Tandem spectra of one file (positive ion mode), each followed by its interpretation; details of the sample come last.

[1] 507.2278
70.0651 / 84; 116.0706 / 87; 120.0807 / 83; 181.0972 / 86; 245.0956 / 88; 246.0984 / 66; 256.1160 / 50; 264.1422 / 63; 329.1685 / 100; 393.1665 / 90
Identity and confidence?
Ion C24H35N4O6S+, likely [M+H]+ of C24H34N4O6S; structure open. Class: Polypeptides. A better scan would help confirm this. Estimated probability 0.90. Retention 218 s.
Fragment ions: 70.0651 C4H8N+ | 116.0706 C5H10NO2+ | 120.0807 C8H10N+ | 181.0972 C9H13N2O2+ | 256.1160 C16H18NS+ | 264.1422 C15H22NOS+ | 329.1685 C19H25N2OS+ loss of C5H10N2O5 | 393.1665 C22H23N3O4+•

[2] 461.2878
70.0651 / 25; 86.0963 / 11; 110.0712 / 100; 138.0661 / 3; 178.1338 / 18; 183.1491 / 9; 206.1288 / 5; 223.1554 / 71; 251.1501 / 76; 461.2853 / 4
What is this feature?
Tentative composition C23H37N6O4+. This ion alone may not settle the call. Estimated probability 0.68. Retention 219 s.
Fragment ions: 70.0651 C4H8N+ | 86.0963 C5H12N+ | 110.0712 C5H8N3+ | 178.1338 C10H16N3+ | 183.1491 C10H19N2O+ | 206.1288 C11H16N3O+ | 223.1554 C11H19N4O+ | 251.1501 C12H19N4O2+ | 461.2853 C23H37N6O4+ (precursor)

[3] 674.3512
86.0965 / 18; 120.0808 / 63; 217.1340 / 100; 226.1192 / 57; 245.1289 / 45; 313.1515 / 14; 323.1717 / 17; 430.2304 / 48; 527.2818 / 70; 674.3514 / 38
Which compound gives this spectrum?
Likely CC(C)C(NC(=O)C(CO)NC(=O)C(CCC(N)=O)NC(=O)C1CCCN1C(=O)C1CCCN1C(=O)C(N)Cc1ccccc1)C(=O)O or a close isomer (C32H47N7O9, [M+H]+). Class: Polypeptides. Estimated probability 0.74. Retention 219 s.
Ranked candidates for C32H47N7O9 [M+H]+: CC(C)C(NC(=O)C(CO)NC(=O)C(CCC(N)=O)NC(=O)C1CCCN1C(=O)C1CCCN1C(=O)C(N)Cc1ccccc1)C(=O)O, p=0.74 | something else, p=0.26
Fragment ions: 86.0965 C5H12N+ | 120.0808 C8H10N+ | 217.1340 C13H17N2O+ | 226.1192 C10H16N3O3+ | 245.1289 C14H17N2O2+ | 313.1515 C13H21N4O5+ | 323.1717 C15H23N4O4+ | 430.2304 C18H32N5O7+ | 527.2818 C23H39N6O8+ loss of C9H9NO | 674.3514 C32H48N7O9+ (precursor)

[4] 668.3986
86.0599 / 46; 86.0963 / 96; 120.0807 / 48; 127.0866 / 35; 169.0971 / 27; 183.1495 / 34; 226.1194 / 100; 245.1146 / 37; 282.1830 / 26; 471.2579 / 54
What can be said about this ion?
Tentatively CCC(C)C(N)C(=O)N1CCCC1C(=O)N1CCCC1C(=O)NC(CC(C)C)C(=O)NC(C(=O)NC(CCC(N)=O)C(=O)O)C(C)O or a related isomer (C31H53N7O9, [M+H]+). Class: Polypeptides. A better scan would help confirm this. Estimated probability 0.50. Retention 221 s.
Ranked candidates for C31H53N7O9 [M+H]+: CCC(C)C(N)C(=O)N1CCCC1C(=O)N1CCCC1C(=O)NC(CC(C)C)C(=O)NC(C(=O)NC(CCC(N)=O)C(=O)O)C(C)O, p=0.19 | something else, p=0.81
Fragment ions: 86.0599 C4H8NO+ | 86.0963 C5H12N+ | 120.0807 C8H10N+ | 127.0866 C6H11N2O+ | 169.0971 C8H13N2O2+ | 183.1495 C10H19N2O+ | 226.1194 C10H16N3O3+ | 245.1146 C11H13N6O+

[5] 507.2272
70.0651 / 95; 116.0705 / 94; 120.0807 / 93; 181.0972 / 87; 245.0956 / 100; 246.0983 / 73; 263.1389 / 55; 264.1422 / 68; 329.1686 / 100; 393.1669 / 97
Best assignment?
Ion C24H35N4O6S+, likely [M+H]+ of C24H34N4O6S; structure open. Class: Polypeptides. A better scan would help confirm this. Estimated probability 0.89. Retention 223 s.
Fragment ions: 70.0651 C4H8N+ | 116.0705 C5H10NO2+ | 120.0807 C8H10N+ | 181.0972 C9H13N2O2+ | 246.0983 C10H16NO6+ | 263.1389 C14H19N2O3+ | 264.1422 C15H22NOS+ | 329.1686 C19H25N2OS+ loss of C5H10N2O5 | 393.1669 C22H23N3O4+•

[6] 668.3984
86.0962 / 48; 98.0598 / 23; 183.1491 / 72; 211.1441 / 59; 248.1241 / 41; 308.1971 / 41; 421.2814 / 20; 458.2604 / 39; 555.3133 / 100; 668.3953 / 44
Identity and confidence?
Tentatively CCC(C)C(N)C(=O)N1CCCC1C(=O)N1CCCC1C(=O)NC(CC(C)C)C(=O)NC(C(=O)NC(CCC(N)=O)C(=O)O)C(C)O or a related isomer (C31H53N7O9, [M+H]+). Class: Polypeptides. Estimated probability 0.52. Retention 225 s.
Ranked candidates for C31H53N7O9 [M+H]+: CCC(C)C(N)C(=O)N1CCCC1C(=O)N1CCCC1C(=O)NC(CC(C)C)C(=O)NC(C(=O)NC(CCC(N)=O)C(=O)O)C(C)O, p=0.24 | something else, p=0.76
Fragment ions: 86.0962 C5H12N+ | 98.0598 C5H8NO+ | 183.1491 C10H19N2O+ | 211.1441 C11H19N2O2+ | 248.1241 C9H18N3O5+ | 308.1971 C16H26N3O3+ | 458.2604 C20H36N5O7+ | 555.3133 C25H43N6O8+ loss of C6H11NO | 668.3953 C31H54N7O9+ (precursor)

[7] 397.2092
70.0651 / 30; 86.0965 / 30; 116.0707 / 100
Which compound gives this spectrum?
Ion C18H29N4O6+, likely [M+H]+ of C18H28N4O6; structure open. Class: Polypeptides. Estimated probability 0.87. Retention 229 s.
Ranked candidates for C18H28N4O6 [M+H]+: CC(C)CC(NC(=O)CNC(=O)C1CCC(=O)N1)C(=O)N1CCCC1C(=O)O (in silico), p=0.14 | CCC(C)C(NC(=O)CNC(=O)C1CCC(=O)N1)C(=O)N1CCCC1C(=O)O (in silico), p=0.06 | something else, p=0.80
Fragment ions: 70.0651 C4H8N+ | 86.0965 C5H12N+ | 116.0707 C5H10NO2+

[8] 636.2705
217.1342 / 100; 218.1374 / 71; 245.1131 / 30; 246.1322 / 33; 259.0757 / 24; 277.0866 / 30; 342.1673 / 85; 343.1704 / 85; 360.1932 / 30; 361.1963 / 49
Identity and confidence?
Tentative composition C29H42N5O9S+. Estimated probability 0.56. Retention 231 s.
Fragment ions: 217.1342 C13H17N2O+ | 245.1131 C10H17N2O5+ | 277.0866 C18H13O3+

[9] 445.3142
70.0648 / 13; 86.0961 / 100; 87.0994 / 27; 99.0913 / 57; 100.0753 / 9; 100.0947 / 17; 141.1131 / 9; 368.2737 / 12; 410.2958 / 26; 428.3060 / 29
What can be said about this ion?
Ion C20H41N6O5+, likely [M+NH4]+ of C20H37N5O5; structure open. Estimated probability 0.75. Retention 232 s.
Ranked candidates for C20H37N5O5 [M+NH4]+: CC(=O)NC(CC(C)C)C(=O)NC(CC(C)C)C(=O)NC(C=O)CCCNC(N)=O, p=0.14 | something else, p=0.86
Fragment ions: 70.0648 C4H8N+ | 86.0961 C5H12N+ | 99.0913 C5H11N2+ | 100.0753 C5H10NO+ | 141.1131 C6H13N4+

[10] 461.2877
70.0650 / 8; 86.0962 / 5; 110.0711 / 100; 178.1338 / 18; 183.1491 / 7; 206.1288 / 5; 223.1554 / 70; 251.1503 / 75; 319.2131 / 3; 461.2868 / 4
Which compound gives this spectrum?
By mass alone: 110.0711 C5H8N3+, 86.0962 C5H12N+, 70.0650 C4H8N+. Commonly read as 110.0711 (histidine immonium), though other structures fit. Ranked ion formulas (unconfirmed): C23H37N6O4+ (score 0.16, explains 98%). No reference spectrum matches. Retention 233 s.

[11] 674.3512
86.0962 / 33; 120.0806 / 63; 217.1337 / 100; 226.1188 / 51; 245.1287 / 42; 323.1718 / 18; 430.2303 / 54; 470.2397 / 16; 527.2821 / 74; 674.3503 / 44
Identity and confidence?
Likely CC(C)C(NC(=O)C(CO)NC(=O)C(CCC(N)=O)NC(=O)C1CCCN1C(=O)C1CCCN1C(=O)C(N)Cc1ccccc1)C(=O)O or a close isomer (C32H47N7O9, [M+H]+). Class: Polypeptides. Estimated probability 0.72. Retention 234 s.
Ranked candidates for C32H47N7O9 [M+H]+: CC(C)C(NC(=O)C(CO)NC(=O)C(CCC(N)=O)NC(=O)C1CCCN1C(=O)C1CCCN1C(=O)C(N)Cc1ccccc1)C(=O)O, p=0.72 | something else, p=0.28
Fragment ions: 86.0962 C5H12N+ | 120.0806 C8H10N+ | 217.1337 C13H17N2O+ | 226.1188 C10H16N3O3+ | 245.1287 C14H17N2O2+ | 323.1718 C15H23N4O4+ | 430.2303 C18H32N5O7+ | 527.2821 C23H39N6O8+ loss of C9H9NO | 674.3503 C32H48N7O9+ (precursor)

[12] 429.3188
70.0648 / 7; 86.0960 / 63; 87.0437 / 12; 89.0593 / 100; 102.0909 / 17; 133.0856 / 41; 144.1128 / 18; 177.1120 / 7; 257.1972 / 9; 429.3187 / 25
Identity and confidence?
Ion C20H41N6O4+, likely [M+H]+ of C20H40N6O4; structure open. Class: Carboxylic acids and derivatives. A better scan would help confirm this. Estimated probability 0.91. Retention 236 s.
Ranked candidates for C20H40N6O4 [M+H]+: Acetyl-leucyl-leucyl-argininol, CC(=O)NC(CC(C)C)C(=O)NC(CC(C)C)C(=O)NC(CO)CCCNC(=N)N, p=0.17 | Acetyl-leucyl-isoleucyl-argininol, CCC(C)C(NC(=O)C(CC(C)C)NC(C)=O)C(=O)NC(CO)CCCNC(=N)N, p=0.09 | something else, p=0.74
Fragment ions: 70.0648 C4H8N+ | 86.0960 C5H12N+ | 87.0437 C4H7O2+ | 102.0909 C5H12NO+ | 144.1128 C6H14N3O+ | 257.1972 C12H25N4O2+ loss of C8H16N2O2 | 429.3187 C20H41N6O4+ (precursor)

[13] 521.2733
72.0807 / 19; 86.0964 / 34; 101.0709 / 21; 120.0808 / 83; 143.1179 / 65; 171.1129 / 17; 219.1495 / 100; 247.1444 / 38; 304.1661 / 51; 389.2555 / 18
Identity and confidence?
Tentative composition C24H37N6O7+. Estimated probability 0.54. Retention 239 s.
Fragment ions: 72.0807 C4H10N+ | 86.0964 C5H12N+ | 101.0709 C4H9N2O+ | 120.0808 C8H10N+ | 143.1179 C7H15N2O+ | 171.1129 C8H15N2O2+ | 219.1495 C13H19N2O+ | 247.1444 C14H19N2O2+ | 304.1661 C16H22N3O3+ | 389.2555 C21H33N4O3+ loss of C3H4N2O4

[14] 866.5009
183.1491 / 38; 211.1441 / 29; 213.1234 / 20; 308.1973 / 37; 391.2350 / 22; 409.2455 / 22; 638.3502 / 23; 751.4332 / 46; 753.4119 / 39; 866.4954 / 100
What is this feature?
Tentatively CCC(C)C(N)C(=O)N1CCCC1C(=O)N1CCCC1C(=O)NC(CC(C)C)C(=O)NC(C(=O)NC(CCC(N)=O)C(=O)NC(C(=O)N1CCCC1C(=O)O)C(C)O)C(C)O or a related isomer (C40H67N9O12, [M+H]+). Class: Polypeptides. Estimated probability 0.51. Retention 239 s.
Ranked candidates for C40H67N9O12 [M+H]+: CCC(C)C(N)C(=O)N1CCCC1C(=O)N1CCCC1C(=O)NC(CC(C)C)C(=O)NC(C(=O)NC(CCC(N)=O)C(=O)NC(C(=O)N1CCCC1C(=O)O)C(C)O)C(C)O, p=0.10 | something else, p=0.90
Fragment ions: 183.1491 C10H19N2O+ | 211.1441 C11H19N2O2+ | 213.1234 C10H17N2O3+ | 308.1973 C16H26N3O3+ | 751.4332 C35H59N8O10+ loss of C5H9NO2 | 753.4119 C34H57N8O11+ loss of C6H11NO | 866.4954 C40H68N9O12+ (precursor)

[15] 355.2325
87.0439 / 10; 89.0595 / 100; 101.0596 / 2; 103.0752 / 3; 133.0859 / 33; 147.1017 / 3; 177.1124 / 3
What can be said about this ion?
Tentatively COCCOCCOCCOCCOCCOCCOCCCO or a related isomer (C16H34O8, [M+H]+). Class: Organooxygen compounds. Estimated probability 0.51. Retention 240 s.
Ranked candidates for C16H34O8 [M+H]+: COCCOCCOCCOCCOCCOCCOCCOC, p=0.23 | COCCOCCOCCOCCOCCOCCOCCCO, p=0.05 | something else, p=0.72
Fragment ions: 87.0439 C4H7O2+ | 89.0595 C4H9O2+

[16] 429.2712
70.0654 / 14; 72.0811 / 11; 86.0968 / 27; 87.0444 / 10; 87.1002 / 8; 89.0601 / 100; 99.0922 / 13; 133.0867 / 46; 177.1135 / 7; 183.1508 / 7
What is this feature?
Ion C20H37N4O6+, likely [M+H]+ of C20H36N4O6; structure open. A better scan would help confirm this. Estimated probability 0.93. Retention 241 s.
Fragment ions: 70.0654 C4H8N+ | 72.0811 C4H10N+ | 86.0968 C5H12N+ | 87.0444 C4H7O2+ | 89.0601 C4H9O2+ | 99.0922 C5H11N2+ | 177.1135 C9H13N4+

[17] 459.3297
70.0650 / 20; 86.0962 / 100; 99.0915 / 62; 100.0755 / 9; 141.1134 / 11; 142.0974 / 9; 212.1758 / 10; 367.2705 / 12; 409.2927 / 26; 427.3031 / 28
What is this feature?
Precursor loses CH4O to 427.3031. By mass alone: 142.0974 C6H12N3O+, 141.1134 C6H13N4+, 100.0755 C5H10NO+, 99.0915 C5H11N2+, 86.0962 C5H12N+, 70.0650 C4H8N+. Commonly read as 86.0962 (leucine or isoleucine immonium), 70.0650 (proline immonium), though other structures fit. Ranked ion formulas (unconfirmed): C21H43N6O5+ (score 0.18, explains 100%). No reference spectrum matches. Retention 245 s.

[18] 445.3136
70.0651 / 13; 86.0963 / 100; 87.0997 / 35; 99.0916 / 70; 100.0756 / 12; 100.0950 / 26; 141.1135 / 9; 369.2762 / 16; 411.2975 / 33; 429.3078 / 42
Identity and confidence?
Ion C20H41N6O5+, likely [M+NH4]+ of C20H37N5O5; structure open. Estimated probability 0.73. Retention 246 s.
Ranked candidates for C20H37N5O5 [M+NH4]+: CC(=O)NC(CC(C)C)C(=O)NC(CC(C)C)C(=O)NC(C=O)CCCNC(N)=O, p=0.13 | something else, p=0.87
Fragment ions: 70.0651 C4H8N+ | 86.0963 C5H12N+ | 99.0916 C5H11N2+ | 100.0756 C5H10NO+ | 141.1135 C6H13N4+

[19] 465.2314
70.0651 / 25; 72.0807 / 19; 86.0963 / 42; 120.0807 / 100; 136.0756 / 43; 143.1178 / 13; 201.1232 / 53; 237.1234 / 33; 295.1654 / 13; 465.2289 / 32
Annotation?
Tentative composition C20H34N4NaO7+. This ion alone may not settle the call. Estimated probability 0.61. Retention 247 s.
Fragment ions: 70.0651 C4H8N+ | 72.0807 C4H10N+ | 86.0963 C5H12N+ | 120.0807 C8H10N+ | 136.0756 C8H10NO+ | 143.1178 C7H15N2O+ | 201.1232 C9H17N2O3+ | 237.1234 C12H17N2O3+ | 465.2289 C20H34N4NaO7+ (precursor)

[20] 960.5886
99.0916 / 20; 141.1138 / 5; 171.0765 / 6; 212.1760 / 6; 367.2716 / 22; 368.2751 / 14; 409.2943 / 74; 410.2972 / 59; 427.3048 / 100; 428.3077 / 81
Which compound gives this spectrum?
By mass alone: 171.0765 C7H11N2O3+, 99.0916 C5H11N2+. No formula scored well. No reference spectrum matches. Retention 247 s.

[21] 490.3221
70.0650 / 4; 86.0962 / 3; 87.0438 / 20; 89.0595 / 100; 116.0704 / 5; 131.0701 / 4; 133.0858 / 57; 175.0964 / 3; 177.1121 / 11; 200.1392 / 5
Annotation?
[M+NH4]+ of C21H44O11, probably COCCOCCOCCOCCOCCOCCOCCOCCOCCOCCO. Class: Organooxygen compounds. Estimated probability 0.72. Retention 249 s.
Ranked candidates for C21H44O11 [M+NH4]+: COCCOCCOCCOCCOCCOCCOCCOCCOCCOCCO, p=0.72 | something else, p=0.28
Fragment ions: 87.0438 C4H7O2+ | 89.0595 C4H9O2+ | 131.0701 C6H11O3+ | 177.1121 C8H17O4+

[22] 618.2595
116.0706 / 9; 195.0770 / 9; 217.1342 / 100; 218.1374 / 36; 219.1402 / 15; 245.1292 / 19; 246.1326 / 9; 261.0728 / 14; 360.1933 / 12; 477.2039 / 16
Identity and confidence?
Ion C29H40N5O8S+, likely [M+H]+ of C29H39N5O8S; structure open. Class: Polypeptides. A better scan would help confirm this. Estimated probability 0.91. Retention 259 s.
Ranked candidates for C29H39N5O8S [M+H]+: CS(=O)CCC(NC(=O)C1CCC(=O)N1)C(=O)N1CCCC1C(=O)NC(Cc1ccccc1)C(=O)N1CCCC1C(=O)O (in silico), p=0.11 | something else, p=0.89
Fragment ions: 116.0706 C5H10NO2+ | 195.0770 C9H11N2O3+ | 217.1342 C13H17N2O+ | 245.1292 C14H17N2O2+

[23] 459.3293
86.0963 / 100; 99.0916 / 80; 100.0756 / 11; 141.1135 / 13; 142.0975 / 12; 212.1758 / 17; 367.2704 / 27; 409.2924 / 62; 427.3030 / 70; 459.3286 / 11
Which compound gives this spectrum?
Precursor loses CH4O to 427.3030. By mass alone: 142.0975 C6H12N3O+, 141.1135 C6H13N4+, 100.0756 C5H10NO+, 99.0916 C5H11N2+, 86.0963 C5H12N+. Commonly read as 86.0963 (leucine or isoleucine immonium), though other structures fit. Ranked ion formulas (unconfirmed): C21H43N6O5+ (score 0.18, explains 100%). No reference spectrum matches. Retention 260 s.

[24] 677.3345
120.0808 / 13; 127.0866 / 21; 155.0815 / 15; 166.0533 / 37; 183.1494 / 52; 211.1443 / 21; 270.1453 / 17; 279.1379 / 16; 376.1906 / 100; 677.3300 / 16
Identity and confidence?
By mass alone: 155.0815 C7H11N2O2+, 127.0866 C6H11N2O+, 120.0808 C8H10N+. No formula scored well. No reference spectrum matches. Retention 263 s.

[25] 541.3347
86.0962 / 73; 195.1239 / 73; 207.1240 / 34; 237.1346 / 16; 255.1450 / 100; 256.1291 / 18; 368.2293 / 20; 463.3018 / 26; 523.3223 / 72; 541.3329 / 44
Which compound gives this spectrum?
Ion C25H45N6O7+, likely [M+H]+ of C25H44N6O7; structure open. A better scan would help confirm this. Estimated probability 0.75. Retention 264 s.
Fragment ions: 86.0962 C5H12N+ | 195.1239 C9H15N4O+ | 207.1240 C10H15N4O+ | 237.1346 C11H17N4O2+ | 255.1450 C11H19N4O3+ | 256.1291 C11H18N3O4+ | 368.2293 C17H30N5O4+ loss of C8H15NO3 | 463.3018 C23H39N6O4+ loss of C2H6O3 | 523.3223 C25H43N6O6+ loss of H2O | 541.3329 C25H45N6O7+ (precursor)

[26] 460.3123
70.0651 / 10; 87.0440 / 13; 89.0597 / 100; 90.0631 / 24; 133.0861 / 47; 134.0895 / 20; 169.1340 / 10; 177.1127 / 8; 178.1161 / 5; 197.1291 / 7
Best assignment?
Ion C20H46NO10+, likely [M+NH4]+ of C20H42O10; structure open. Class: Organooxygen compounds. Estimated probability 0.81. Retention 265 s.
Ranked candidates for C20H42O10 [M+NH4]+: OCCOCCOCCOCCOCCCCOCCOCCOCCOCCO, p=0.45 | PEG-10EO, CCOCCOCCOCCOCCOCCOCCOCCOCCOCCO, p=0.07 | something else, p=0.48
Fragment ions: 87.0440 C4H7O2+ | 89.0597 C4H9O2+ | 177.1127 C8H17O4+

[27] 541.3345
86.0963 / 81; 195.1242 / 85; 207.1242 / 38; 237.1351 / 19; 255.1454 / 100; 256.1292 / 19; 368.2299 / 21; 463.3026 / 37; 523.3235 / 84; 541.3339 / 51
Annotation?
Precursor loses H2O to 523.3235. By mass alone: 86.0963 C5H12N+. Commonly read as 86.0963 (leucine or isoleucine immonium), though other structures fit. No formula scored well. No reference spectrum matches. Retention 270 s.

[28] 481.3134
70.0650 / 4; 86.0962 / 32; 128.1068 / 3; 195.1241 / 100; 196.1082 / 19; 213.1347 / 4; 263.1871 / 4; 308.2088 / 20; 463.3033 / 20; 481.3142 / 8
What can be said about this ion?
Ion C23H41N6O5+, likely [M+H]+ of C23H40N6O5; structure open. This ion alone may not settle the call. Estimated probability 0.79. Retention 276 s.
Fragment ions: 70.0650 C4H8N+ | 86.0962 C5H12N+ | 195.1241 C9H15N4O+ | 196.1082 C9H14N3O2+ | 263.1871 C14H23N4O+ | 308.2088 C15H26N5O2+ loss of C8H15NO3 | 463.3033 C23H39N6O4+ loss of H2O | 481.3142 C23H41N6O5+ (precursor)

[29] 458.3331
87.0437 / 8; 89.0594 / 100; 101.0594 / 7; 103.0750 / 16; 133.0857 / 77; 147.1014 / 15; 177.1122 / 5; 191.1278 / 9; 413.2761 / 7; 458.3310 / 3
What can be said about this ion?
Ion C21H48NO9+, likely [M+NH4]+ of C21H44O9; structure open. Class: Organooxygen compounds. Estimated probability 0.71. Retention 283 s.
Fragment ions: 87.0437 C4H7O2+ | 89.0594 C4H9O2+ | 101.0594 C5H9O2+ | 103.0750 C5H11O2+ | 147.1014 C7H15O3+ | 177.1122 C8H17O4+ | 191.1278 C9H19O4+ | 413.2761 C19H41O9+ loss of C2H7N | 458.3310 C21H48NO9+ (precursor)

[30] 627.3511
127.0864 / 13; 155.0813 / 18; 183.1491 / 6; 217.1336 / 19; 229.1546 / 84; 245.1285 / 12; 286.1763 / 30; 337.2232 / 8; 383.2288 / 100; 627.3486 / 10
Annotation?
Likely Isoleucine, L-prolyl-phenylalanyl-prolylglycyl-prolyl-, CCC(C)C(NC(=O)C1CCCN1C(=O)CNC(=O)C1CCCN1C(=O)C(Cc1ccccc1)NC(=O)C1CCCN1)C(=O)O or a close isomer (C32H46N6O7, [M+H]+). Class: Polypeptides. Estimated probability 0.72. Retention 286 s.
Ranked candidates for C32H46N6O7 [M+H]+: Isoleucine, L-prolyl-phenylalanyl-prolylglycyl-prolyl-, CCC(C)C(NC(=O)C1CCCN1C(=O)CNC(=O)C1CCCN1C(=O)C(Cc1ccccc1)NC(=O)C1CCCN1)C(=O)O, p=0.72 | CC(C)CC(NC(=O)C1CCCN1C(=O)CNC(=O)C1CCCN1C(=O)C(Cc1ccccc1)NC(=O)C1CCCN1)C(=O)O (in silico), p=0.03 | something else, p=0.25
Fragment ions: 127.0864 C6H11N2O+ | 155.0813 C7H11N2O2+ | 183.1491 C10H19N2O+ | 217.1336 C13H17N2O+ | 229.1546 C11H21N2O3+ | 245.1285 C14H17N2O2+ | 286.1763 C13H24N3O4+ | 383.2288 C18H31N4O5+ | 627.3486 C32H47N6O7+ (precursor)

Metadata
Organism: Burkholderia
Mass spectrometer: Orbitrap ID-X
Medium: M20
Method: Orbitrap ID-X LC-MS/MS
Extract: XAD resin
Study: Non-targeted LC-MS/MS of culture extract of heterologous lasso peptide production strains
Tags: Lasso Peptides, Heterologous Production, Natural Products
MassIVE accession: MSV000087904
